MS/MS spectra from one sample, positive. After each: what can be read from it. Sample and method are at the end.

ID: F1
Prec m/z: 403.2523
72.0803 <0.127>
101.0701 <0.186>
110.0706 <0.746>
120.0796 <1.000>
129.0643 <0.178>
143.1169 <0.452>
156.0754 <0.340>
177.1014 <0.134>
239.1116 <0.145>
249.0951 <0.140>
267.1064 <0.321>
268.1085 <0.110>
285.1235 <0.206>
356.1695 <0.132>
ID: Tentative composition C18H35N4O6+. A better scan would help confirm this. Estimated probability 0.54. Retention time: 3.5 min.
Peak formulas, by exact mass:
- 72.0803 C4H10N+
- 101.0701 C4H9N2O+
- 110.0706 C5H8N3+
- 120.0796 C8H10N+
- 129.0643 C5H9N2O2+
- 143.1169 C7H15N2O+
- 156.0754 C6H10N3O2+
- 177.1014 C10H13N2O+

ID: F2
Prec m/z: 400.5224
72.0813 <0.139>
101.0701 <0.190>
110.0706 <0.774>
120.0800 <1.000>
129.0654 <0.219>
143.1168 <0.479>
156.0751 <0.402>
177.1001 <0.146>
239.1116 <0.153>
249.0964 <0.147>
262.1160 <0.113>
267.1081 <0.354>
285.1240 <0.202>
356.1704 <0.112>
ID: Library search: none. No confident formula. Fragments with one fitting formula: 120.0800 C8H10N+, 101.0701 C4H9N2O+, 72.0813 C4H10N+. Often a marker: 120.0800 (phenylalanine immonium); isomers are possible. Retention time: 3.5 min.

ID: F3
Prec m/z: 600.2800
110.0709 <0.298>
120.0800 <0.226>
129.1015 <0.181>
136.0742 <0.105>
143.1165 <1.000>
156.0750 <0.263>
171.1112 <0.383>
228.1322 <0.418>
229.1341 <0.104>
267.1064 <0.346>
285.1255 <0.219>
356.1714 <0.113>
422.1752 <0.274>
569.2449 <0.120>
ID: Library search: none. No confident formula. Fragments with one fitting formula: 120.0800 C8H10N+. Often a marker: 120.0800 (phenylalanine immonium); isomers are possible. Retention time: 3.5 min.

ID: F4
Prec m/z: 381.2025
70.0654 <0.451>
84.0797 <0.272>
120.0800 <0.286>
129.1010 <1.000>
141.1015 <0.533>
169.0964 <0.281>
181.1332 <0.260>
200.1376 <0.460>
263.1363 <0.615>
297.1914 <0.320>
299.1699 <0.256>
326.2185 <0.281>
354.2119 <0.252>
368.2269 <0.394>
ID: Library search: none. No confident formula. Fragments with one fitting formula: 120.0800 C8H10N+, 84.0797 C5H10N+, 70.0654 C4H8N+. Often a marker: 120.0800 (phenylalanine immonium), 84.0797 (lysine or pipecolate immonium), 70.0654 (proline immonium); isomers are possible. Retention time: 3.6 min.

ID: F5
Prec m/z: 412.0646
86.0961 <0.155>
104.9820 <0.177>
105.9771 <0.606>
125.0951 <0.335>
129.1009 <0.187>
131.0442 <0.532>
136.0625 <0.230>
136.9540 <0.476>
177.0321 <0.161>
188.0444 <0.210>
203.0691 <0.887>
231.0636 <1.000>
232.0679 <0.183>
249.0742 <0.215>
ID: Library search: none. No confident formula. Fragments with one fitting formula: 86.0961 C5H12N+. Retention time: 3.6 min.

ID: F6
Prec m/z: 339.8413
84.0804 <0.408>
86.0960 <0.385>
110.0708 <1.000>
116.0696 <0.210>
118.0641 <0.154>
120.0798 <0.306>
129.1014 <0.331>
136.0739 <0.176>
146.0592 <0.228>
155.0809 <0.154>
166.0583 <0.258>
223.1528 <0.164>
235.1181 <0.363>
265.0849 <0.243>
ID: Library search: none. No confident formula. Fragments with one fitting formula: 116.0696 C5H10NO2+, 86.0960 C5H12N+, 84.0804 C5H10N+. Often a marker: 86.0960 (leucine or isoleucine immonium), 84.0804 (lysine or pipecolate immonium); isomers are possible. Retention time: 3.6 min.

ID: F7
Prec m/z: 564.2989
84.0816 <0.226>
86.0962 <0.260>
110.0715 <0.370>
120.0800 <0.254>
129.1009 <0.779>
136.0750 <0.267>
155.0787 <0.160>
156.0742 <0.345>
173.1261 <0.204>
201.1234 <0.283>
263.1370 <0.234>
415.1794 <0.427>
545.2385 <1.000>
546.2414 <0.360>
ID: Tentative composition C25H43N5NaO8+. Another ion of the same compound would help confirm this. Estimated probability 0.70. Retention time: 3.7 min.
Peak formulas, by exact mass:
- 84.0816 C5H10N+
- 86.0962 C5H12N+
- 110.0715 C5H8N3+
- 120.0800 C8H10N+
- 129.1009 C6H13N2O+
- 136.0750 C8H10NO+
- 155.0787 C5H12N2NaO2+
- 156.0742 C4H11N3NaO2+

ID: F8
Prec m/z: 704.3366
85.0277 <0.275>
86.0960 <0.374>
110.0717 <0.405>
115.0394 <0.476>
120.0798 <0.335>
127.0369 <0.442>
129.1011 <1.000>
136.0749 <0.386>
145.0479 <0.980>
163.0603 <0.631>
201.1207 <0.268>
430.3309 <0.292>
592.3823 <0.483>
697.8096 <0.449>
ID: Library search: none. No confident formula. Fragments with one fitting formula: 86.0960 C5H12N+, 85.0277 C4H5O2+. Often a marker: 86.0960 (leucine or isoleucine immonium); isomers are possible. Retention time: 3.7 min.

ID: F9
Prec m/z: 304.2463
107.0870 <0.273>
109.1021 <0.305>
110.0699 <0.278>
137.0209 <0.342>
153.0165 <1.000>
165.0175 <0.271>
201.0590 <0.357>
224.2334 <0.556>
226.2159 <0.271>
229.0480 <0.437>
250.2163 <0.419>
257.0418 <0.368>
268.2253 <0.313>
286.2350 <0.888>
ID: Tentative composition C16H34NO4+. Retention time: 3.8 min.

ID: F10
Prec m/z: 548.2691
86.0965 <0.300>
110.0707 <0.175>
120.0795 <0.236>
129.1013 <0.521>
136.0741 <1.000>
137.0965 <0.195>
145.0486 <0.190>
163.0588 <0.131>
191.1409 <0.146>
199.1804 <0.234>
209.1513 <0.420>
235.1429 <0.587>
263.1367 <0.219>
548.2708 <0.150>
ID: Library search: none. No confident formula. Fragments with one fitting formula: 137.0965 C9H13O+, 86.0965 C5H12N+. Often a marker: 86.0965 (leucine or isoleucine immonium); isomers are possible. Retention time: 3.9 min.

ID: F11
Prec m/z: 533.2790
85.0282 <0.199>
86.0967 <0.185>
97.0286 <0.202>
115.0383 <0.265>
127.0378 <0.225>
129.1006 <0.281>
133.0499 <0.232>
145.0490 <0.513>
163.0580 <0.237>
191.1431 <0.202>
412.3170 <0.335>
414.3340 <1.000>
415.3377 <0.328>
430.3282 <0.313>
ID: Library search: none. No confident formula. Fragments with one fitting formula: 115.0383 C5H7O3+, 86.0967 C5H12N+, 85.0282 C4H5O2+. Often a marker: 86.0967 (leucine or isoleucine immonium); isomers are possible. Retention time: 4.0 min.

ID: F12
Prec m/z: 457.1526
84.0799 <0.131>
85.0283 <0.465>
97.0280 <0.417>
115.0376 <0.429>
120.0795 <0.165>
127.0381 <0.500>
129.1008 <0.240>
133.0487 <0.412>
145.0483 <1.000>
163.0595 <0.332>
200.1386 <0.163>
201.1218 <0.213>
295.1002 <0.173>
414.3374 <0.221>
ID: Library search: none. No confident formula. Neutral losses: C6H10O5 to 295.1002, C12H20O10 to 133.0487. Fragments with one fitting formula: 85.0283 C4H5O2+, 84.0799 C5H10N+. Retention time: 4.0 min.

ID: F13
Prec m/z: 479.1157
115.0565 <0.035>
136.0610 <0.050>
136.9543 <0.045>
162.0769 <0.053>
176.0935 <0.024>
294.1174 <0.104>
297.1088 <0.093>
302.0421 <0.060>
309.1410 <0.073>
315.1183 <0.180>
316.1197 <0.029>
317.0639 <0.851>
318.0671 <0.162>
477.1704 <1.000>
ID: Composition C22H23O12+; not identified further. Some main peaks are unassigned, so the spectrum may be mixed. Retention time: 4.2 min.

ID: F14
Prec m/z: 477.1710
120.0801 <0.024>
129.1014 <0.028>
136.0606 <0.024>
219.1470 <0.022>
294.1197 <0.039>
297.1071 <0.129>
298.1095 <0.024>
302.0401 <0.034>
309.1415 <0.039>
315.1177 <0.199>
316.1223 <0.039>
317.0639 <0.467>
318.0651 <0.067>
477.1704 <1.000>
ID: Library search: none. Tentative formulas, best first: C19H29N2O12+ (score 0.16, explains 87%). Neutral losses: C6H10O5 to 315.1177, C6H12O6 to 297.1071. Fragments with one fitting formula: 120.0801 C8H10N+. Retention time: 4.2 min.

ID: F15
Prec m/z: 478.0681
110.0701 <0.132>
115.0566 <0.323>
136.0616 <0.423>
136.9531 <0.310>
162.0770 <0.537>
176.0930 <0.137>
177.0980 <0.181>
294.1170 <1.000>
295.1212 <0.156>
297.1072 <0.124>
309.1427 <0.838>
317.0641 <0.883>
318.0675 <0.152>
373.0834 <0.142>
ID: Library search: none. No confident formula. Retention time: 4.3 min.

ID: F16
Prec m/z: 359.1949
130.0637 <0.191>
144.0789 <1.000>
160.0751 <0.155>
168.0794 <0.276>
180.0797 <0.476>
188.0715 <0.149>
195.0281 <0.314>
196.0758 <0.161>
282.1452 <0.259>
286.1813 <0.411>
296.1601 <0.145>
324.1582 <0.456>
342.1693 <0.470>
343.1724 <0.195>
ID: Ion C20H27N2O4+, likely [M+H]+ of C20H26N2O4; structure open. Estimated probability 0.85. Retention time: 4.3 min.
Peak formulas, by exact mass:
- 130.0637 C9H8N+
- 144.0789 C10H10N+
- 160.0751 C10H10NO+
- 168.0794 C12H10N+
- 180.0797 C13H10N+
- 196.0758 C13H10NO+
- 282.1452 C18H20NO2+ loss of C2H7NO2
- 286.1813 C18H24NO2+ loss of C2H3NO2
- 324.1582 C20H22NO3+ loss of H2O + NH3
- 342.1693 C20H24NO4+ loss of NH3
Structure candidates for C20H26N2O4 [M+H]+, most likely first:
- O=C(O)CCCCCCCC1NC(C(=O)O)Cc2c1[nH]c1ccccc21 (in silico) 0.15
- something else 0.85

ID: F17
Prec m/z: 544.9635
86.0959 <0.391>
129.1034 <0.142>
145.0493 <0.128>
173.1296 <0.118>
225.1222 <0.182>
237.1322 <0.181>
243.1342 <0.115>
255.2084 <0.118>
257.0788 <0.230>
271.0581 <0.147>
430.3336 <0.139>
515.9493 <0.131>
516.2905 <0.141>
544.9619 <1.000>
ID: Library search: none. No confident formula. Fragments with one fitting formula: 86.0959 C5H12N+. Often a marker: 86.0959 (leucine or isoleucine immonium); isomers are possible. Retention time: 4.3 min.

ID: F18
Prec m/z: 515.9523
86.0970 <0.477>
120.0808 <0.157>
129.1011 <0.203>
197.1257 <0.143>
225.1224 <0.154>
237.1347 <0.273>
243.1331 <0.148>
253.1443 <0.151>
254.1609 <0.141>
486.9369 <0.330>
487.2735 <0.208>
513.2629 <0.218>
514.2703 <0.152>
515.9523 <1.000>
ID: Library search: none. No confident formula. Fragments with one fitting formula: 120.0808 C8H10N+, 86.0970 C5H12N+. Often a marker: 120.0808 (phenylalanine immonium), 86.0970 (leucine or isoleucine immonium); isomers are possible. Retention time: 4.3 min.

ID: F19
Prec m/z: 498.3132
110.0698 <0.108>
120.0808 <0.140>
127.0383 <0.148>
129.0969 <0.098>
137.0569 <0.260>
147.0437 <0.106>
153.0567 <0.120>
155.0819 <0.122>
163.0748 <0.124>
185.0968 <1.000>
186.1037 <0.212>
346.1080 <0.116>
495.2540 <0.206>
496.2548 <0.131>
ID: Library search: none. No confident formula. Fragments with one fitting formula: 120.0808 C8H10N+. Retention time: 4.3 min.

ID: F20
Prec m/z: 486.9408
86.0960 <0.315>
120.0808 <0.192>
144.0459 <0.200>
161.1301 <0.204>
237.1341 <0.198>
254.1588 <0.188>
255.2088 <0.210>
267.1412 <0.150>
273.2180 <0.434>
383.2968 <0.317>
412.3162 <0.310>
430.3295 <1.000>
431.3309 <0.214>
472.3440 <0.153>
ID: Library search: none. No confident formula. Fragments with one fitting formula: 120.0808 C8H10N+, 86.0960 C5H12N+. Often a marker: 120.0808 (phenylalanine immonium), 86.0960 (leucine or isoleucine immonium); isomers are possible. Retention time: 4.4 min.

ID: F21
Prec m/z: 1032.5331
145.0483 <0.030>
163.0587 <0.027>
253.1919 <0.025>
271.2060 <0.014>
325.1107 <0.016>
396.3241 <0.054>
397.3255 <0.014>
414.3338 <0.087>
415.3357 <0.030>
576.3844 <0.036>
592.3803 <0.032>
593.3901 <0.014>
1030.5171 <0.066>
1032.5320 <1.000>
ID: Tentatively CC1CC(O)C2C(C)C3C(CC4C5CC=C6CC(OC7OC(CO)C(OC8OC(CO)C(O)C(OC9OCC(O)C(O)C9O)C8OC8OC(CO)C(O)C(O)C8O)C(O)C7O)CCC6(C)C5CCC43C)N2C1 or a related isomer (C50H81NO21, [M+H]+). Class: Steroids and steroid derivatives. Estimated probability 0.52. Retention time: 4.5 min.
Peak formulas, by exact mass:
- 145.0483 C6H9O4+
- 163.0587 C6H11O5+
- 253.1919 C19H25+
- 271.2060 C19H27O+
- 325.1107 C12H21O10+
- 396.3241 C27H42NO+
- 414.3338 C27H44NO2+
- 576.3844 C33H54NO7+
- 592.3803 C33H54NO8+
- 1032.5320 precursor
Structure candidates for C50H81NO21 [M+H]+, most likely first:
- Dehydrotomatine, CC1CCC2(NC1)OC1CC3C4CC=C5CC(OC6OC(CO)C(OC7OC(CO)C(O)C(OC8OCC(O)C(O)C8O)C7OC7OC(CO)C(O)C(O)C7O)C(O)C6O)CCC5(C)C4CCC3(C)C1C2C 0.29
- CC1CCC2(C)C(=NC1)OC1CC3C4CCC5CC(OC6OC(CO)C(OC7OC(CO)C(O)C(OC8OCC(O)C(O)C8O)C7OC7OC(CO)C(O)C(O)C7O)C(O)C6O)CCC5(C)C4CCC3(C)C12 0.09
- CC1CC(O)C2C(C)C3C(CC4C5CC=C6CC(OC7OC(CO)C(OC8OC(CO)C(O)C(OC9OCC(O)C(O)C9O)C8OC8OC(CO)C(O)C(O)C8O)C(O)C7O)CCC6(C)C5CCC43C)N2C1 0.06
- something else 0.56

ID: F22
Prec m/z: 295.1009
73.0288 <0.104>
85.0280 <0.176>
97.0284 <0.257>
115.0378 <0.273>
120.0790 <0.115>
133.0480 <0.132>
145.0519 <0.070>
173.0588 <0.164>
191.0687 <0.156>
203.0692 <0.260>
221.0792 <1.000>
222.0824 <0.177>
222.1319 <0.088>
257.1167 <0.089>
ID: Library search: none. No confident formula. Neutral losses: C6H10O5 to 133.0480, C6H12O6 to 115.0378. Fragments with one fitting formula: 85.0280 C4H5O2+, 73.0288 C3H5O2+. Retention time: 4.6 min.

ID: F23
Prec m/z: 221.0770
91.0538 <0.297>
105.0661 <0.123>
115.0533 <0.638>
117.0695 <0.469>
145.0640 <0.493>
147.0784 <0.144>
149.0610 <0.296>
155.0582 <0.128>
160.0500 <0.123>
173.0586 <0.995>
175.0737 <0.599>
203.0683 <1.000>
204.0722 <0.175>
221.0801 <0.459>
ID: Tentative composition C10H14NaO4+. Estimated probability 0.72. Retention time: 4.6 min.
Peak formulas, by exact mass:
- 91.0538 C7H7+
- 115.0533 C9H7+
- 117.0695 C9H9+
- 145.0640 C10H9O+ loss of H5NaO3
- 147.0784 C8H12NaO+ loss of C2H2O3
- 203.0683 C10H12NaO3+ loss of H2O

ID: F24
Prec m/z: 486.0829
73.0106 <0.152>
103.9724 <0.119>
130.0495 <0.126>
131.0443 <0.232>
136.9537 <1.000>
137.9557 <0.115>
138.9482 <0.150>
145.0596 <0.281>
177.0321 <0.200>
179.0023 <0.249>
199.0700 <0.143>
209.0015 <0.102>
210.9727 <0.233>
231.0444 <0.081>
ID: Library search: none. No confident formula. Fragments with one fitting formula: 145.0596 C5H9N2O3+, 130.0495 C5H8NO3+. Retention time: 4.6 min.

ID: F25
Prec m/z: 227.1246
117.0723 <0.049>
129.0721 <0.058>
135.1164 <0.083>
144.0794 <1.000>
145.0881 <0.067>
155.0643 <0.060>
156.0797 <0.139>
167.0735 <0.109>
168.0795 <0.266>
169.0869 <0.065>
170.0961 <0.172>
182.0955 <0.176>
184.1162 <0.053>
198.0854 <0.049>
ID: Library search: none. No confident formula. Retention time: 4.7 min.

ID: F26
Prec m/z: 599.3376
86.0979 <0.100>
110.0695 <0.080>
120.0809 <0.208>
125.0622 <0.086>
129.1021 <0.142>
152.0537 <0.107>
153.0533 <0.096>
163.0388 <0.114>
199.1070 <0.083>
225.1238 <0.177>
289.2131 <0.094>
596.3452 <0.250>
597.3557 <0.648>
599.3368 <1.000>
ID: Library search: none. No confident formula. Fragments with one fitting formula: 120.0809 C8H10N+. Often a marker: 120.0809 (phenylalanine immonium); isomers are possible. Retention time: 4.7 min.

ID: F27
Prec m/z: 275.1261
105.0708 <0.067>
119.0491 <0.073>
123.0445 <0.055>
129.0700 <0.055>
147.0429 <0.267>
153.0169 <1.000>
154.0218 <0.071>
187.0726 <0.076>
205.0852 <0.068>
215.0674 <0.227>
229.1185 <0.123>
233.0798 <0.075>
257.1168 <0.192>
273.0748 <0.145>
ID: Tentative composition C16H19O4+. Estimated probability 0.77. Retention time: 4.8 min.
Peak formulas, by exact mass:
- 119.0491 C8H7O+
- 123.0445 C7H7O2+
- 129.0700 C10H9+
- 147.0429 C9H7O2+
- 153.0169 C7H5O4+
- 205.0852 C12H13O3+ loss of C4H6O
- 233.0798 C13H13O4+ loss of C3H6
- 257.1168 C16H17O3+ loss of H2O

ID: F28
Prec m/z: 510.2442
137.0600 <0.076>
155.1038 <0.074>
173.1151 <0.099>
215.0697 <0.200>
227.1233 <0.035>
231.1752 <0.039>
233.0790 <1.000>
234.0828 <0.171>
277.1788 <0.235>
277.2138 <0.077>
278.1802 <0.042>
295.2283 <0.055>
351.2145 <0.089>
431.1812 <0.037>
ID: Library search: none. Tentative formulas, best first: C24H36N3O9+ (score 0.17, explains 97%). Retention time: 4.9 min.

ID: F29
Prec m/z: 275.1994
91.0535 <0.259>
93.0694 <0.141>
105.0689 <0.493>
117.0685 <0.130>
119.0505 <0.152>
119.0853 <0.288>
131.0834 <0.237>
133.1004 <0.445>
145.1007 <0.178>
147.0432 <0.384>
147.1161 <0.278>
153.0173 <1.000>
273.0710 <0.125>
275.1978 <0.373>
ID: Composition C18H27O2+; not identified further. Estimated probability 1.00. Retention time: 5.0 min.
Peak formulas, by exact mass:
- 91.0535 C7H7+
- 93.0694 C7H9+
- 105.0689 C8H9+
- 117.0685 C9H9+
- 119.0853 C9H11+
- 133.1004 C10H13+
- 145.1007 C11H13+
- 147.0432 C9H7O2+
- 147.1161 C11H15+
- 275.1978 precursor

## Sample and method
Source given for the study: food metagenome
MS platform: maXis
Study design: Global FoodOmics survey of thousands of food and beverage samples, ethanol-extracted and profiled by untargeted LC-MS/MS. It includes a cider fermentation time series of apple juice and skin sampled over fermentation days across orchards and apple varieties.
This injection: extract: ethanol-water; material: food; method: C18 reverse phase, positive ESI, maXis Impact HD
Study: GFOP - Food - Plate1-26;28
Tags: Food, Global FoodOmics, GFOP, Beverage
